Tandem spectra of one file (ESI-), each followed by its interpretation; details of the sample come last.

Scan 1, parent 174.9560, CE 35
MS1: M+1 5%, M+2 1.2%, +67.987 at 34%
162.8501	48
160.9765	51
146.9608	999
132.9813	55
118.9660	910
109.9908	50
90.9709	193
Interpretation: Likely calcium adduct ion: CaC3H3O6-. It comes off at 578 s.

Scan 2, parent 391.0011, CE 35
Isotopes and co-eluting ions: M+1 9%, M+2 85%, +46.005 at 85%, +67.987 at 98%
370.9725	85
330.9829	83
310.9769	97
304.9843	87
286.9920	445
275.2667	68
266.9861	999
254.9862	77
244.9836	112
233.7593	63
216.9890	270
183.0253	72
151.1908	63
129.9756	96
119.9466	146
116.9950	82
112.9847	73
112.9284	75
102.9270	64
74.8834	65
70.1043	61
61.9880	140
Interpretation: Reads as inorganic or metal-containing ion. A better scan would help confirm this. It comes off at 575 s.

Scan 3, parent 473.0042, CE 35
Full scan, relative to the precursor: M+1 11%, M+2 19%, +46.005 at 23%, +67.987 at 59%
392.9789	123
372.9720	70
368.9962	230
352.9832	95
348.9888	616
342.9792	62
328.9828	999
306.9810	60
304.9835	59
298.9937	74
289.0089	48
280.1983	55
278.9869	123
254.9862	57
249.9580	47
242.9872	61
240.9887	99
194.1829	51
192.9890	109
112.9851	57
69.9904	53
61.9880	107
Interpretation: Reads as inorganic or metal-containing ion. A better scan would help confirm this. It comes off at 573 s.

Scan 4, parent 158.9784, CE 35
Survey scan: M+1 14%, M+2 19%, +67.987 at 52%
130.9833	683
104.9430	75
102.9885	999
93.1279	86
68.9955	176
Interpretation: Likely magnesium adduct ion: MgC3H3O6-. A better scan would help confirm this. It comes off at 577 s.

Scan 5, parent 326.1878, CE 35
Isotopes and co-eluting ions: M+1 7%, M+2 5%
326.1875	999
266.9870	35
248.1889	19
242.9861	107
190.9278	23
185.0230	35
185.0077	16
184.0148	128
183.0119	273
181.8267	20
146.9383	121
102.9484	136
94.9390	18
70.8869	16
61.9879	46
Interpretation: Composition C18H29O3S-; not identified further. What was isolated is the M+1 isotope of that ion. It comes off at 578 s.

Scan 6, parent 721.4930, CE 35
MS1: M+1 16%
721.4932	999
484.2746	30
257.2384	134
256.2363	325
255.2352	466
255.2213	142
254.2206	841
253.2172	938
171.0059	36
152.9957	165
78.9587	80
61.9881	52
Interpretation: Composition C38H72O10P-; not identified further. What was isolated is the M+2 isotope of that ion. It comes off at 577 s.

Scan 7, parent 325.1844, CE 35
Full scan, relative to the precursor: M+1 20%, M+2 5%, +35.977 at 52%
325.1841	999	C18H29O3S- (precursor)
304.9826	12
197.0276	16	C9H9O3S-
184.0202	45	C8H8O3S-•
183.0119	399	C8H7O3S-
Interpretation: [M-H]- of C18H30O3S; a weak lead is 4-dodecan-6-ylbenzenesulfonic acid, CCCCCCC(CCCCC)c1ccc(S(=O)(=O)O)cc1 or something close to it. It comes off at 572 s.
Structure candidates for C18H30O3S [M-H]-, most likely first: 4-dodecan-3-ylbenzenesulfonic acid, CCCCCCCCCC(CC)c1ccc(S(=O)(=O)O)cc1: 0.30 | 4-dodecan-2-ylbenzenesulfonic acid, CCCCCCCCCCC(C)c1ccc(S(=O)(=O)O)cc1: 0.09 | 4-dodecan-6-ylbenzenesulfonic acid, CCCCCCC(CCCCC)c1ccc(S(=O)(=O)O)cc1: 0.03 | 4-(4,6,8-trimethylnonan-3-yl)benzenesulfonic acid, CCC(c1ccc(S(=O)(=O)O)cc1)C(C)CC(C)CC(C)C: 0.03 | other: 0.55

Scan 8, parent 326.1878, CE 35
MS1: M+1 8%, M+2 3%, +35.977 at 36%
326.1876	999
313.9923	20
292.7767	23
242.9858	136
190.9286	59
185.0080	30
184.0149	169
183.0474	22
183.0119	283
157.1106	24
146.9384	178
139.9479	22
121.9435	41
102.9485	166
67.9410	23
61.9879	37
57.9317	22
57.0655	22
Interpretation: Composition C18H29O3S-; not identified further. What was isolated is the M+1 isotope of that ion. It comes off at 573 s.

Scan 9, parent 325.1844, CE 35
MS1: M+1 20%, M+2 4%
325.1842	999	C18H29O3S- (precursor)
197.0275	14
184.0200	54	C8H8O3S-•
183.0119	435	C8H7O3S-
Interpretation: [M-H]- of C18H30O3S; a weak lead is 4-dodecan-6-ylbenzenesulfonic acid, CCCCCCC(CCCCC)c1ccc(S(=O)(=O)O)cc1 or something close to it. Class: Benzene and substituted derivatives. It comes off at 578 s.
Structure candidates for C18H30O3S [M-H]-, most likely first: 4-dodecan-3-ylbenzenesulfonic acid, CCCCCCCCCC(CC)c1ccc(S(=O)(=O)O)cc1: 0.30 | 4-dodecan-2-ylbenzenesulfonic acid, CCCCCCCCCCC(C)c1ccc(S(=O)(=O)O)cc1: 0.09 | 4-dodecan-6-ylbenzenesulfonic acid, CCCCCCC(CCCCC)c1ccc(S(=O)(=O)O)cc1: 0.03 | 4-(4,6,8-trimethylnonan-3-yl)benzenesulfonic acid, CCC(c1ccc(S(=O)(=O)O)cc1)C(C)CC(C)CC(C)C: 0.03 | other: 0.55

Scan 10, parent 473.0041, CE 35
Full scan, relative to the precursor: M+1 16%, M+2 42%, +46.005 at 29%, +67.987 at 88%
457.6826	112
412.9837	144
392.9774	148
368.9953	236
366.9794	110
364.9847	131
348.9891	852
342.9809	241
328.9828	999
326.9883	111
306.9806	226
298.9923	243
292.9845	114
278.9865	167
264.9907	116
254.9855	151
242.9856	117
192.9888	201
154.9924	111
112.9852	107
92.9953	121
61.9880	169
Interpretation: Reads as inorganic or metal-containing ion. A better scan would help confirm this. It comes off at 579 s.

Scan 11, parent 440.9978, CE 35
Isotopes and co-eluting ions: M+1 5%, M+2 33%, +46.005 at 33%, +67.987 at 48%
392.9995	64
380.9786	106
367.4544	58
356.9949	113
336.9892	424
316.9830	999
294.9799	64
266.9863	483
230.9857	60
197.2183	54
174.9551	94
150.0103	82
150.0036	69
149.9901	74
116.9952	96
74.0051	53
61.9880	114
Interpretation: Reads as inorganic or metal-containing ion. It comes off at 573 s.

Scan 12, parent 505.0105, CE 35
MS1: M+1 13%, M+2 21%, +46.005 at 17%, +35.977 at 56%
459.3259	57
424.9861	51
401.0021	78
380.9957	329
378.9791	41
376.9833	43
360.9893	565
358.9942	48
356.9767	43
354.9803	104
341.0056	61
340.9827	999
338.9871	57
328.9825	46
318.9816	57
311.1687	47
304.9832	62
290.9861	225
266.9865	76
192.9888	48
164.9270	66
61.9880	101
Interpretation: Reads as inorganic or metal-containing ion. It comes off at 575 s.

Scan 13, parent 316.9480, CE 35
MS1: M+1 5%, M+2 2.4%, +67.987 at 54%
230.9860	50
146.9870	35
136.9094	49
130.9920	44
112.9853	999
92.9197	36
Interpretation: Reads as inorganic or metal-containing ion. It comes off at 576 s.

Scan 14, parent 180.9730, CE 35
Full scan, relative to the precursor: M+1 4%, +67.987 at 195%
174.8707	38
118.0627	43
112.9854	999	C2F3O2- (loss of CHNaO2)
103.9060	47
92.9195	150
84.9904	68	CF3O- (loss of C2HNaO3)
Interpretation: Best ion formula, uncertain: C3HF3NaO4-. Another ion of the same compound would help confirm this. It comes off at 578 s.

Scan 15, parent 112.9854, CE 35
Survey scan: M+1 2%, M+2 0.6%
68.9955	999	CF3- (loss of CO2)
Interpretation: Likely Trifluoroacetic acid, O=C(O)C(F)(F)F (C2HF3O2, [M-H]-). Class: Carboxylic acids and derivatives. It comes off at 572 s.
Structure candidates for C2HF3O2 [M-H]-, most likely first: Trifluoroacetic acid, O=C(O)C(F)(F)F: 0.81 | other: 0.19

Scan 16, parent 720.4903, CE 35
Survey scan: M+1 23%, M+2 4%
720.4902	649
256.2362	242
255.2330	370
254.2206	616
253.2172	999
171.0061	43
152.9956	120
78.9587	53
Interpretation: Best ion formula, uncertain: C38H72O10P-. It comes off at 576 s.

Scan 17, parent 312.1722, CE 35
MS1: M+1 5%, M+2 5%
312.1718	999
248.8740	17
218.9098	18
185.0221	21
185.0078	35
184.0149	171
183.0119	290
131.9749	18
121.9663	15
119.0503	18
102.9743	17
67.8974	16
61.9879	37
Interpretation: Composition C17H27O3S-; not identified further. Class: Benzene and substituted derivatives. What was isolated is the M+1 isotope of that ion. It comes off at 575 s.

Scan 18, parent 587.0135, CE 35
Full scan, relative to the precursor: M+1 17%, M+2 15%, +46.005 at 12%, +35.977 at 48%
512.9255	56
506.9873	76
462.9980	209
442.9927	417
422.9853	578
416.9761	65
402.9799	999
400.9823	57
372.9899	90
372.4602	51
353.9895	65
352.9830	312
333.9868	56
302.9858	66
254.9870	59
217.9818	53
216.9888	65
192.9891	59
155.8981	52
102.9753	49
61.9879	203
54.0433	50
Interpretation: Reads as inorganic or metal-containing ion. It comes off at 579 s.

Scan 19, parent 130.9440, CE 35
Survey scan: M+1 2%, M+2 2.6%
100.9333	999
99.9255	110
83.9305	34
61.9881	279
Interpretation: Reads as inorganic or metal-containing ion. It comes off at 574 s.

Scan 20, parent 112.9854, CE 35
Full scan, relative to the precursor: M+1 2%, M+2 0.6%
68.9955	999	CF3- (loss of CO2)
Interpretation: Likely Trifluoroacetic acid, O=C(O)C(F)(F)F (C2HF3O2, [M-H]-). Class: Carboxylic acids and derivatives. It comes off at 575 s.
Structure candidates for C2HF3O2 [M-H]-, most likely first: Trifluoroacetic acid, O=C(O)C(F)(F)F: 0.81 | other: 0.19

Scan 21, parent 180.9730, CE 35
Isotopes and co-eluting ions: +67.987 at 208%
173.9047	46
112.9853	999	C2F3O2- (loss of CHNaO2)
92.9195	137
84.9903	51	CF3O- (loss of C2HNaO3)
68.9954	57	CF3-
Interpretation: Best ion formula, uncertain: C3HF3NaO4-. Another ion of the same compound would help confirm this. It comes off at 573 s.

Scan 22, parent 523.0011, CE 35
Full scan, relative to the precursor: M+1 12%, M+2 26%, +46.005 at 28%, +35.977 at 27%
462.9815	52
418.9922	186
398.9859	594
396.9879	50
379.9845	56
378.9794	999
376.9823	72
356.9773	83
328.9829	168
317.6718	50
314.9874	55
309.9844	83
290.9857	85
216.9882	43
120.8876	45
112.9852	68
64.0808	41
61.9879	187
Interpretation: Reads as inorganic or metal-containing ion. It comes off at 579 s.

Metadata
Sample origin: Vibrio cholerae
Instrument: Thermo Fusion Orbitrap
Study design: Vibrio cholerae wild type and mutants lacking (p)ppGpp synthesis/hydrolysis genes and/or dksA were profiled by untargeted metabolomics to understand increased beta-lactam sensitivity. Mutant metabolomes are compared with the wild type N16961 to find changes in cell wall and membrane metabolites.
Material: bacterial cells
Method: rp neg
Strain: N16961 background
Run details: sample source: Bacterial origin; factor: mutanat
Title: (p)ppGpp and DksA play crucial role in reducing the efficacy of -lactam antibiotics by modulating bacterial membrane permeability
